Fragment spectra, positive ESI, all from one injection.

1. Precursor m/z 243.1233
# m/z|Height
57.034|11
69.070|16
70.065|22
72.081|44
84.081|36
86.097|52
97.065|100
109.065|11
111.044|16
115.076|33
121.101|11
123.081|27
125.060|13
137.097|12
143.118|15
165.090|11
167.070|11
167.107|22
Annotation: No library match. No confident formula. Mass differences fit C6H10O4 to 97.065. Low-mass fragments fit 167.107 C10H15O2+, 137.097 C9H13O+, 125.060 C7H9O2+, 123.081 C8H11O+, 121.101 C9H13+, 115.076 C6H11O2+, 111.044 C6H7O2+, 109.065 C7H9O+, 97.065 C6H9O+, 86.097 C5H12N+, 84.081 C5H10N+, 72.081 C4H10N+, 70.065 C4H8N+, 69.070 C5H9+, 57.034 C3H5O+. RT = 152 s

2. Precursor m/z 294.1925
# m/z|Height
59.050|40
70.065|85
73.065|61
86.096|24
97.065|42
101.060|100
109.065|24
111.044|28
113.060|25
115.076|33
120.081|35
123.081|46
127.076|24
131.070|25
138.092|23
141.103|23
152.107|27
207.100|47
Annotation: Ion formula probably C13H28NO6+. Another ion of the same compound would help confirm this. (p = 0.57). RT = 152 s.
Peak formulas, by exact mass: 152.107 = C9H14NO+ | 138.092 = C8H12NO+ | 131.070 = C6H11O3+ | 127.076 = C7H11O2+ | 123.081 = C8H11O+ | 120.081 = C8H10N+ | 115.076 = C6H11O2+ | 113.060 = C6H9O2+ | 111.044 = C6H7O2+ | 109.065 = C7H9O+ | 101.060 = C5H9O2+ | 97.065 = C6H9O+ | 86.096 = C5H12N+ | 73.065 = C4H9O+ | 70.065 = C4H8N+ | 59.050 = C3H7O+

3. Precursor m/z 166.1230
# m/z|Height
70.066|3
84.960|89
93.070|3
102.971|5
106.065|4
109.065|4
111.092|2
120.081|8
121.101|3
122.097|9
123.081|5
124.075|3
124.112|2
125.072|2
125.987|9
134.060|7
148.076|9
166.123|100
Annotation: Ion formula probably C10H16NO+. May be an in-source fragment. RT = 145 s

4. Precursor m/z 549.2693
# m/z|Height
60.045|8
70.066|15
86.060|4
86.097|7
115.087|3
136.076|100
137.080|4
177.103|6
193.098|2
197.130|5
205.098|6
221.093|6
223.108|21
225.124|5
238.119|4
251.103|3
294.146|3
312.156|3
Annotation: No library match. No confident formula. Low-mass fragments fit 136.076 C8H10NO+, 86.097 C5H12N+, 70.066 C4H8N+, 60.045 C2H6NO+. RT = 150 s

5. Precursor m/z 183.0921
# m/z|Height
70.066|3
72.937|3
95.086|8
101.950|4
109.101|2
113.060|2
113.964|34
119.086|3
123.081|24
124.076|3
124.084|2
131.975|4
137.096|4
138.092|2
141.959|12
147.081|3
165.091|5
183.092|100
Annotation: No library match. No confident formula. Low-mass fragments fit 119.086 C9H11+, 109.101 C8H13+, 95.086 C7H11+. RT = 149 s

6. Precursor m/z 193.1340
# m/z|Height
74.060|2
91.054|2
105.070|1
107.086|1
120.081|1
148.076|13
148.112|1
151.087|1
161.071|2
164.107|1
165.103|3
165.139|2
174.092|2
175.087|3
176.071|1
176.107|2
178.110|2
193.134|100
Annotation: Ion formula probably C11H17N2O+. A better scan would help confirm this. (p = 0.84). RT = 151 s.
Peak formulas, by exact mass: 193.134 = precursor | 178.110 = C10H14N2O+• | 176.107 = C11H14NO+ loss of NH3 | 165.139 = C10H17N2+ loss of CO | 165.103 = C9H13N2O+ loss of C2H4 | 164.107 = C10H14NO+ loss of CH3N | 151.087 = C8H11N2O+ loss of C3H6 | 148.112 = C10H14N+ loss of CH3NO | 148.076 = C9H10NO+ loss of C2H7N | 120.081 = C8H10N+ loss of C3H7NO | 107.086 = C8H11+ loss of C3H6N2O | 105.070 = C8H9+ loss of C3H8N2O | 91.054 = C7H7+ | 74.060 = C3H8NO+

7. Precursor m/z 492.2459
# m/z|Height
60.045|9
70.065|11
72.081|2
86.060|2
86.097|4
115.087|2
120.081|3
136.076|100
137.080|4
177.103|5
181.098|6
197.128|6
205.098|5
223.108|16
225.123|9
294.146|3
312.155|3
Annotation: Ion C23H34N5O7+, likely [M+H]+ of C23H33N5O7; structure open. (p = 0.73). RT = 151 s.
Peak formulas, by exact mass: 225.123 = C11H17N2O3+ | 223.108 = C11H15N2O3+ | 205.098 = C11H13N2O2+ | 197.128 = C10H17N2O2+ | 181.098 = C9H13N2O2+ | 177.103 = C10H13N2O+ | 136.076 = C8H10NO+ | 86.097 = C5H12N+ | 70.065 = C4H8N+ | 60.045 = C2H6NO+

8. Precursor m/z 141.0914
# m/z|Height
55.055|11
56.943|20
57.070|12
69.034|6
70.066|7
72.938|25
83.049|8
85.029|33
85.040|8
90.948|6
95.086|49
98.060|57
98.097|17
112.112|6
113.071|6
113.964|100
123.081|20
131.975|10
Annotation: Ion C8H13O2+, likely [M+H]+ of C8H12O2; structure open. RT = 148 s

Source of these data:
Species: Homo sapiens
Instrument: Q Exactive
Preparation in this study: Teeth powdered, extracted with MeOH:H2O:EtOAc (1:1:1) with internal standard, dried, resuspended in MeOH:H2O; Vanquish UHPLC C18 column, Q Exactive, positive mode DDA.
Treatment: peroxymonosulfate bleaching
Material: tooth crown (enamel and dentin)
Method: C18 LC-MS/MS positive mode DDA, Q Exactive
Data set: phase 3 300 human teeth samples
